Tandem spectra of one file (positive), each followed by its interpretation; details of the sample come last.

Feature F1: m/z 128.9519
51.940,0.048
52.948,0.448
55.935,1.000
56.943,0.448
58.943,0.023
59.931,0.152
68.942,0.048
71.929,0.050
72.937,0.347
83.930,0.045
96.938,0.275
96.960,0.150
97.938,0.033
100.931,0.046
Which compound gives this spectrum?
Likely inorganic or metal-containing ion. Estimated probability 0.80. Retention 24.3 min.

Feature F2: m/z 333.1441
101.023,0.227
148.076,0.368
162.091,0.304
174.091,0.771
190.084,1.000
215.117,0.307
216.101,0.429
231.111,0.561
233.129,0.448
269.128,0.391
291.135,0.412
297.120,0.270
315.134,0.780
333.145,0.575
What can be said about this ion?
Fragment formulas: 315.134 C17H19N2O4+, 231.111 C13H15N2O2+, 174.091 C11H12NO+. Best ion formula, uncertain: C17H21N2O5+. Estimated probability 0.88. Retention 24.4 min.

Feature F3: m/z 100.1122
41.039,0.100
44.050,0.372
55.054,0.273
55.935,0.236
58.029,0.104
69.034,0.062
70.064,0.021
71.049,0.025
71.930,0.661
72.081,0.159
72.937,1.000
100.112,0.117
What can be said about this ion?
Main product ions: 55.054 C4H7+, 44.050 C2H6N+. C6H14N+; most likely C6H13N as [M+H]+. No structure assigned. Some main peaks are unassigned, so the spectrum may be mixed. Retention 24.5 min.

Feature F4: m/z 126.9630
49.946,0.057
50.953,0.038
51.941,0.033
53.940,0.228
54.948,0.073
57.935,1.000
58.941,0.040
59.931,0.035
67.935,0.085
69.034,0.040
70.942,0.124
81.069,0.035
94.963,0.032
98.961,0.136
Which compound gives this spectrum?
Likely inorganic or metal-containing ion. Estimated probability 0.80. Retention 24.5 min.

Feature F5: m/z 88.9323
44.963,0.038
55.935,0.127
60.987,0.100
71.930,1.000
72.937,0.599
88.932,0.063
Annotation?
Likely inorganic or metal-containing ion. Estimated probability 0.80. Retention 24.6 min.

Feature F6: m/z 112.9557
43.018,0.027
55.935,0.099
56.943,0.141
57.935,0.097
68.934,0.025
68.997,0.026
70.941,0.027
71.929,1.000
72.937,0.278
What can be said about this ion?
Likely inorganic or metal-containing ion. Estimated probability 0.80. Retention 24.6 min.

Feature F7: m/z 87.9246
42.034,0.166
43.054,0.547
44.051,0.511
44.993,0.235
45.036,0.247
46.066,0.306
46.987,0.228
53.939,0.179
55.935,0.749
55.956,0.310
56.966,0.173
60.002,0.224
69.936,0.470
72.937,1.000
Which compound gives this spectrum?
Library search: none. No confident formula. Retention 24.6 min.

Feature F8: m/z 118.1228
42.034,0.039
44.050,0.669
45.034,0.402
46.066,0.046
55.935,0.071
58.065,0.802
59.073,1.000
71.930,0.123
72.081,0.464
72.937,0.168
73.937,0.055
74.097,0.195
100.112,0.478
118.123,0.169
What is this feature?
Assigned ions: 100.112 C6H14N+, 74.097 C4H12N+, 72.081 C4H10N+, 58.065 C3H8N+, 45.034 C2H5O+, 44.050 C2H6N+. Likely N,N-Diethylethanolamine, CCN(CC)CCO (C6H15NO, [M+H]+). Likely class: Organonitrogen compounds. Estimated probability 0.79. Retention 24.7 min.
Chance of each structure for C6H15NO [M+H]+: 79% N,N-Diethylethanolamine, CCN(CC)CCO; 21% none of these

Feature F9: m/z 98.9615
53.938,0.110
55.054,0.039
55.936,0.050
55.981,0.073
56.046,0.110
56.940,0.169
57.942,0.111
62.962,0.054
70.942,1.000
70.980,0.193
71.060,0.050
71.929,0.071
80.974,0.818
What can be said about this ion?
Likely inorganic or metal-containing ion. Estimated probability 0.80. Retention 24.8 min.

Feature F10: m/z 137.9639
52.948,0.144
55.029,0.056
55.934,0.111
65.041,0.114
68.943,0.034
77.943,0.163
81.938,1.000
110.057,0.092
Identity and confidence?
Likely inorganic or metal-containing ion. Estimated probability 0.80. Retention 24.8 min.

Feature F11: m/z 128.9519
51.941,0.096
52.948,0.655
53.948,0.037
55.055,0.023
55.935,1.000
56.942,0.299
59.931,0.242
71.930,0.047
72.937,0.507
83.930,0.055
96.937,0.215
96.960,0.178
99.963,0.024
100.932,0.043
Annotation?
Likely inorganic or metal-containing ion. Estimated probability 0.80. Retention 24.8 min.

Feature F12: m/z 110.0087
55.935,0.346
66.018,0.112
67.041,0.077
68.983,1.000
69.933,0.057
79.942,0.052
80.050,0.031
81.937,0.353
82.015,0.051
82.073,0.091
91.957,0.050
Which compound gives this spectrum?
Likely inorganic or metal-containing ion. Estimated probability 0.80. Retention 24.8 min.

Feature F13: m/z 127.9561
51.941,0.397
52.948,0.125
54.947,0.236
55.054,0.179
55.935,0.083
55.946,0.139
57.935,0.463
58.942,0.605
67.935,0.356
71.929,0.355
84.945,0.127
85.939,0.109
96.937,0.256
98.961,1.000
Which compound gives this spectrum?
Likely inorganic or metal-containing ion. Estimated probability 0.80. Retention 24.9 min.

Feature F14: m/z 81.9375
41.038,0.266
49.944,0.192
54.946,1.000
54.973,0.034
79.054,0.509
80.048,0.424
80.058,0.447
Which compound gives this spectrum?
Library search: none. No confident formula. Retention 25.0 min.

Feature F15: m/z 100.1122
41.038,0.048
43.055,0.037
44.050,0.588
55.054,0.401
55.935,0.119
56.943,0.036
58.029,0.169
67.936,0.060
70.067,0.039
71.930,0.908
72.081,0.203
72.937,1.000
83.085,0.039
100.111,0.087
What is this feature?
Fragment formulas: 72.081 C4H10N+, 55.054 C4H7+, 41.038 C3H5+. C6H14N+; most likely C6H13N as [M+H]+. No structure assigned. Some main peaks are unassigned, so the spectrum may be mixed. Retention 25.0 min.

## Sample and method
Source: Homo sapiens
MS platform: 6545 Q-TOF LC/MS
Project: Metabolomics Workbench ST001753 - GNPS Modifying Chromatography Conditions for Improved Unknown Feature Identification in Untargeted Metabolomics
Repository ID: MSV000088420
